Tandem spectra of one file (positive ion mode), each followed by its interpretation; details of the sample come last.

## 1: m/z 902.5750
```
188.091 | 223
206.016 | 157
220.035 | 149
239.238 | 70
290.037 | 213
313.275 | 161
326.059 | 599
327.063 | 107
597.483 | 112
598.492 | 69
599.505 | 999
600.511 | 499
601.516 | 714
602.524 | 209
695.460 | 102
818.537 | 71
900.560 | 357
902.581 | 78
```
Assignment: Tentative composition C47H85NO13P+. Observed at 10.8 min.

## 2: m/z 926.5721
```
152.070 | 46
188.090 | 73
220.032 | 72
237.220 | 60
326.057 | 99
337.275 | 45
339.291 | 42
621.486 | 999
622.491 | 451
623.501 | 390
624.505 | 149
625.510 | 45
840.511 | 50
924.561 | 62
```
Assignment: Tentative composition C49H85NO13P+. Observed at 10.2 min.

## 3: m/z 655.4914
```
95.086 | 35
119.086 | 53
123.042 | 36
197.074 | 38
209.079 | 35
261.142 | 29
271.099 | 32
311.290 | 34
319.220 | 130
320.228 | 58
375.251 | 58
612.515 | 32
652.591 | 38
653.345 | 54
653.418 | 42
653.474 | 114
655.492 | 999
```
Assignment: Tentative composition C39H68NaO6+. A better scan would help confirm this. Observed at 10.6 min.

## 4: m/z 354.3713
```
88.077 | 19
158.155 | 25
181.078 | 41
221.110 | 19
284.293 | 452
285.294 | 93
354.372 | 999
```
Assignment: Ion C23H48NO+, likely [M+H]+ of C23H47NO; structure open. Observed at 10.2 min.
Chance of each structure for C23H47NO [M+H]+: 30% amylamine-C18:0, CCCCCCCCCCCCCCCCCC(=O)NCCCCC | 14% N-(3-methylbutyl)octadecanamide, CCCCCCCCCCCCCCCCCC(=O)NCCC(C)C | 5% CCCCCNC(=O)CCCCCCCCCCCCCCC(C)C (in silico) | 4% CCCCCCCCCCCCCCCCCC(=O)NCC(C)CC (in silico) | 47% other

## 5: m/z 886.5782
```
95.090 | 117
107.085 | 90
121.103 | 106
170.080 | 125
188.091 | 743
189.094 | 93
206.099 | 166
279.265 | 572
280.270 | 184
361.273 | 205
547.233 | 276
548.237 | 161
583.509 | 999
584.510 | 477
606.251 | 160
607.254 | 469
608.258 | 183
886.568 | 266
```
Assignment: [M+H]+ of C47H84NO12P; a weak lead is CCCCCC=CCC=CCC=CCC=CCCCC(=O)OC(COC=CCCCCCCCCCCCCCC)COP(=O)(O)OCCNCC1(O)OCC(O)C(O)C1O or something close to it. Likely class: Glycerophospholipids. Observed at 10.7 min.
Chance of each structure for C47H84NO12P [M+H]+: 61% CCCCCC=CCC=CCC=CCC=CCCCC(=O)OC(COC=CCCCCCCCCCCCCCC)COP(=O)(O)OCCNCC1(O)OCC(O)C(O)C1O | 39% other

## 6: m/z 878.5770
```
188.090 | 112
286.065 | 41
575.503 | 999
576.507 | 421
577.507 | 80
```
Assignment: [M+H]+ of C45H84NO13P; a weak lead is CCCCCC=CCC=CCCCCCCCC(=O)OC(COC(=O)CCCCCCCCCCCCCCC)COP(=O)(O)OCCNCC1(O)OCC(O)C(O)C1O or something close to it. Likely class: Glycerophospholipids. Observed at 10.7 min.
Chance of each structure for C45H84NO13P [M+H]+: 59% CCCCCC=CCC=CCCCCCCCC(=O)OC(COC(=O)CCCCCCCCCCCCCCC)COP(=O)(O)OCCNCC1(O)OCC(O)C(O)C1O | 41% other

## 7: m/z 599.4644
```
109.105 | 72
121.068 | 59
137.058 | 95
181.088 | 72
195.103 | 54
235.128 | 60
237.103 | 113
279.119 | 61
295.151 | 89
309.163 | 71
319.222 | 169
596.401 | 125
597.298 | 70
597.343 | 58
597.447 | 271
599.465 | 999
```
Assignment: Tentative composition C36H64NaO5+. A better scan would help confirm this. Observed at 10.4 min.

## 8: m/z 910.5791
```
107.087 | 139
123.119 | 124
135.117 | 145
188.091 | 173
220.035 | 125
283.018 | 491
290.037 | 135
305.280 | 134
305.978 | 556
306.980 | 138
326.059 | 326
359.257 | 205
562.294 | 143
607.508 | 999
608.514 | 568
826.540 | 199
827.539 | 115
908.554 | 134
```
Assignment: [M+H]+ of C49H84NO12P; a weak lead is CCC=CCC=CCC=CCC=CCC=CCC=CCCC(=O)OC(COC=CCCCCCCCCCCCCCC)COP(=O)(O)OCCNCC1(O)OCC(O)C(O)C1O or something close to it. A better scan would help confirm this. Observed at 10.4 min.
Chance of each structure for C49H84NO12P [M+H]+: 53% CCC=CCC=CCC=CCC=CCC=CCC=CCCC(=O)OC(COC=CCCCCCCCCCCCCCC)COP(=O)(O)OCCNCC1(O)OCC(O)C(O)C1O | 47% other

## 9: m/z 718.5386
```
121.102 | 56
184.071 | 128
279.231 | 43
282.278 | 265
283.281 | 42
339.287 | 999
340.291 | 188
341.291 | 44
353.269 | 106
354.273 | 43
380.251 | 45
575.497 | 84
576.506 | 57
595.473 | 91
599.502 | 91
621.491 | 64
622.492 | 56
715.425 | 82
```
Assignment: Ion C39H77NO8P+, likely [M+H]+ of C39H76NO8P; structure open. Observed at 10.5 min.
Chance of each structure for C39H76NO8P [M+H]+: 30% CCCCCCCCC=CCCCCCCCC(=O)OCC(O)COP(=O)(O)OCCNC(=O)CCCCCCCCCCCCCCC | 4% CCCCCCCCCCCCCCCC=CC(=O)OC(CO)COP(=O)(O)OC(CN)C(=O)CCCCCCCCCCCCCCC | 3% CCCCCCCCCCCCC=COCC(COP(=O)(O)OCCNC(=O)CCCCCCCCCCCCCCC)OC(=O)CCC | 63% other

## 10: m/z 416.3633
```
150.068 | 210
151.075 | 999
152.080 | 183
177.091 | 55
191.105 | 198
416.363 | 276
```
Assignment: Ranked ion formulas (unconfirmed): C26H46N3O+ (83% of fragment height). Observed at 11.0 min.

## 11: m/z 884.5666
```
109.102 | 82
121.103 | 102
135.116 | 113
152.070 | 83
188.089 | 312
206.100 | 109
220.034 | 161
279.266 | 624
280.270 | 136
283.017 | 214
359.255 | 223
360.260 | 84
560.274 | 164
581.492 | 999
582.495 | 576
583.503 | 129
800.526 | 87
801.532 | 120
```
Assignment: Ion C47H83NO12P+, likely [M+H]+ of C47H82NO12P; structure open. Observed at 10.3 min.
Chance of each structure for C47H82NO12P [M+H]+: 17% CCC=CCC=CCC=CCC=CCC=CCCCC(=O)OC(COC=CCCCCCCCCCCCCCC)COP(=O)(O)OCCNCC1(O)OCC(O)C(O)C1O (in silico) | 83% other

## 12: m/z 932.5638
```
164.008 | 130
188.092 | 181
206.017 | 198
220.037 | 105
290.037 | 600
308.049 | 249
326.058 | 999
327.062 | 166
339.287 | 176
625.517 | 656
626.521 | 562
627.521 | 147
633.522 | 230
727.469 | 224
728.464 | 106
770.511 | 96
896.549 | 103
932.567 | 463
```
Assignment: [M+Na]+ of C49H84NO12P; a weak lead is CCC=CCC=CCC=CCC=CCC=CCC=CCCC(=O)OC(COC=CCCCCCCCCCCCCCC)COP(=O)(O)OCCNCC1(O)OCC(O)C(O)C1O or something close to it. This ion alone may not settle the call. Observed at 10.6 min.

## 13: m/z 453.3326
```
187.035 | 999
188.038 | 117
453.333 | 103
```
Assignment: Tentative composition C28H46NaO3+. Observed at 10.8 min.
Chance of each structure for C28H46O3 [M+Na]+: 11% Cc1c(O)cc2c(c1C=O)OC(C)(CCCC(C)CCCC(C)CCCC(C)C)CC2 | 10% Cc1cc(O)c(C=O)c2c1OC(C)(CCCC(C)CCCC(C)CCCC(C)C)CC2 | 6% CC(=O)c1c(O)ccc2c1OC(C)(CCCC(C)CCCC(C)CCCC(C)C)CC2 | 4% CC(=O)c1cc2c(cc1O)OC(C)(CCCC(C)CCCC(C)CCCC(C)C)CC2 | 69% other

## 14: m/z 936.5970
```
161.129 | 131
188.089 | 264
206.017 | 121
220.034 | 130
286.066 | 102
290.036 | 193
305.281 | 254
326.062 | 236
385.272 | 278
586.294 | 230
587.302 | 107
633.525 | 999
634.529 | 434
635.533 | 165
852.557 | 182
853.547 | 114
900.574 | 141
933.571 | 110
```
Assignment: Losses from the precursor: 2 H2O to 900.574. Observed at 10.7 min.

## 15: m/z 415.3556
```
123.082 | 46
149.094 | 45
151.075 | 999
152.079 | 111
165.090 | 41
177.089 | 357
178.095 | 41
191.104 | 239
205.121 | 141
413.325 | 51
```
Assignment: Tentative composition C28H47O2+. Observed at 10.6 min.
Chance of each structure for C28H46O2 [M+H]+: 28% CC(C)=CCCC(C)CCCC(C)CCCC1(C)CCc2cc(O)c(C)c(C)c2O1 | 13% CC(C)=CCCC(C)CCCC(C)CCCC1(C)CCc2c(C)c(O)cc(C)c2O1 | 59% other

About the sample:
Source given for the study: food metagenome
Acquired on: maXis
Preparation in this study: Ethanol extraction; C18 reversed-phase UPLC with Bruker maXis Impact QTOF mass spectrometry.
Material: food
Method: C18 RP-UPLC, Bruker maXis Impact QTOF
Extract: ethanol
Data set: ONR - Human Diet - QTOF
Tags: food
